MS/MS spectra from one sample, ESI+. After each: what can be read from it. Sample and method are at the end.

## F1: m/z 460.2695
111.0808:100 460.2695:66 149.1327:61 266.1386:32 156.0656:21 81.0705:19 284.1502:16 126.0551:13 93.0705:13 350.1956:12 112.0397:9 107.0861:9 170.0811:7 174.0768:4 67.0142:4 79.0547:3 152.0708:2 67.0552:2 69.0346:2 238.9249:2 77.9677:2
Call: Small ions: 170.0811 C8H12NO3+, 156.0656 C7H10NO3+, 149.1327 C11H17+, 126.0551 C6H8NO2+, 112.0397 C5H6NO2+, 111.0808 C7H11O+, 107.0861 C8H11+, 93.0705 C7H9+, 81.0705 C6H9+. Elutes at 4.8 min.

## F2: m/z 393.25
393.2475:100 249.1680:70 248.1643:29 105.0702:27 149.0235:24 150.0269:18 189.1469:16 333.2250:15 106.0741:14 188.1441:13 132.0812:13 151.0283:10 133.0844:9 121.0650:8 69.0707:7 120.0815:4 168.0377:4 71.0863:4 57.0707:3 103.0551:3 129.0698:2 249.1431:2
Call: Small ions: 132.0812 C9H10N+, 121.0650 C8H9O+, 120.0815 C8H10N+, 105.0702 C8H9+. Elutes at 4.8 min.

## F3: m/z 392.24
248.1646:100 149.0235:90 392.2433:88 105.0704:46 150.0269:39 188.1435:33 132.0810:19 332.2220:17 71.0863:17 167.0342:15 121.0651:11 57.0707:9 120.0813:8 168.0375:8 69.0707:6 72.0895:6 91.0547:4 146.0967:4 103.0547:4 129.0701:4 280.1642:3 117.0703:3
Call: Small ions: 132.0810 C9H10N+, 121.0651 C8H9O+, 120.0813 C8H10N+, 105.0704 C8H9+. Elutes at 4.8 min.

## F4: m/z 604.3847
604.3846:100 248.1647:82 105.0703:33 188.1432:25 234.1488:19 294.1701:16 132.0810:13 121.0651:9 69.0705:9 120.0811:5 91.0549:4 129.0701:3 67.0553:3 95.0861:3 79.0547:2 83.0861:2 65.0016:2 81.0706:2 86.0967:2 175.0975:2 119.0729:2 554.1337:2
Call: Small ions: 132.0810 C9H10N+, 121.0651 C8H9O+, 120.0811 C8H10N+, 105.0703 C8H9+, 69.0705 C5H9+. Elutes at 5.0 min.

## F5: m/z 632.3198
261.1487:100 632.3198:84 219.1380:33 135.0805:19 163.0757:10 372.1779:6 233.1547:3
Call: Small ions: 135.0805 C9H11O+. Elutes at 5.1 min.

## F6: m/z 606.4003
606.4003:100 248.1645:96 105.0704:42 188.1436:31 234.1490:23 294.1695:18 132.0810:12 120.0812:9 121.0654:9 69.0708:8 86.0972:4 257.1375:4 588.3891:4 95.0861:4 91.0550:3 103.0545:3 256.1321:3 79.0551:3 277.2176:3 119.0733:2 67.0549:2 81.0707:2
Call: Small ions: 132.0810 C9H10N+, 121.0654 C8H9O+, 120.0812 C8H10N+, 105.0704 C8H9+. Elutes at 5.2 min.

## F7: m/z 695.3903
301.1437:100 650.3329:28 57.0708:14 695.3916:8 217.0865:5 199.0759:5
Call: Not annotated. Elutes at 5.4 min.

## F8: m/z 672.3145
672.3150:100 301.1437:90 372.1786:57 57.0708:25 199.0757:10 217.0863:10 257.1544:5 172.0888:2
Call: Unknown. Elutes at 5.5 min.

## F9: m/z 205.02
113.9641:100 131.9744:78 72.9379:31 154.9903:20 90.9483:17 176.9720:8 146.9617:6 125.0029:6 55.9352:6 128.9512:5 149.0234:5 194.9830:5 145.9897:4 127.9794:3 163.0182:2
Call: Likely inorganic or metal-containing ion. Confidence 0.80. Elutes at 8.3 min.

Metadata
Organism or sample type: Nigrospora oryzae
MS platform: Q Exactive Plus
Preparation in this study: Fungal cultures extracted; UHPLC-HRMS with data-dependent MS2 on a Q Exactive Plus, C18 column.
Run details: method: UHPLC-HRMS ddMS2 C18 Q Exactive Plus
Dataset: environmental fungi dataset 01
Repository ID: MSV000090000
